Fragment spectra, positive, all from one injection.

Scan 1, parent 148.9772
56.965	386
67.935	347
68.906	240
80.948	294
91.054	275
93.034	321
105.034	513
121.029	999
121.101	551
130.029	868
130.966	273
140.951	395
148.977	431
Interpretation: Precursor loses H2O to 130.966. No confident formula. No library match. RT 441 s.

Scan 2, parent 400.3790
82.927	62
104.929	74
113.100	78
304.920	70
311.295	999	C20H39O2+ (loss of C4H11NO)
312.300	141
400.380	226	C24H50NO3+ (precursor)
Interpretation: Ion formula probably C24H50NO3+. RT 448 s.

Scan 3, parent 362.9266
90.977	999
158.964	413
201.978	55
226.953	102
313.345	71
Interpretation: Likely inorganic or metal-containing ion. RT 524 s.

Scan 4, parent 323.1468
50.986	52
138.006	59
159.149	69
193.083	79	C9H14NaO3+ (loss of C6H10O3)
235.131	119	C12H20NaO3+ (loss of C3H4O3)
265.104	265	C12H18NaO5+ (loss of C3H6O)
323.146	999	C15H24NaO6+ (precursor)
Interpretation: Ion formula probably C15H24NaO6+. RT 578 s.

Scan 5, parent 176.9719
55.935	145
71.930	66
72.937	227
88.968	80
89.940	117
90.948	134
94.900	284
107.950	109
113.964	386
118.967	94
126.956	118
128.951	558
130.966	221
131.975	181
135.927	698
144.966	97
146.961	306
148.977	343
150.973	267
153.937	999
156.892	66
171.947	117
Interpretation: Likely inorganic or metal-containing ion. RT 718 s.

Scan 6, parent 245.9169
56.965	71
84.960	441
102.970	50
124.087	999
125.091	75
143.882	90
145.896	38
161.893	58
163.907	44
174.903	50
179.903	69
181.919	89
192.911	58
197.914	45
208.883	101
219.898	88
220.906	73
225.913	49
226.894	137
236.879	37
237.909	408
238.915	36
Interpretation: Likely inorganic or metal-containing ion. RT 722 s.

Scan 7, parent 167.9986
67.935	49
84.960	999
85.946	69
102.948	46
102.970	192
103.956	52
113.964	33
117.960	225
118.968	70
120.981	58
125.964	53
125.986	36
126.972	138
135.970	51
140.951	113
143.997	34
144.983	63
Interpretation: Likely inorganic or metal-containing ion. RT 731 s.

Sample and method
Organism: Pseudomonas psychrophila
Acquired on: Q Exactive
Preparation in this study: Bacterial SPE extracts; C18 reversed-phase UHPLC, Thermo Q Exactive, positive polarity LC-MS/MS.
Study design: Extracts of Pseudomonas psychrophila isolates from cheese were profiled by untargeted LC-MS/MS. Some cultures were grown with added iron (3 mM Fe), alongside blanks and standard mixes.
Sample metadata: method: C18 RP, positive, Q Exactive
Study: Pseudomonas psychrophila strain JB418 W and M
Keywords: bacteria, cheese culture
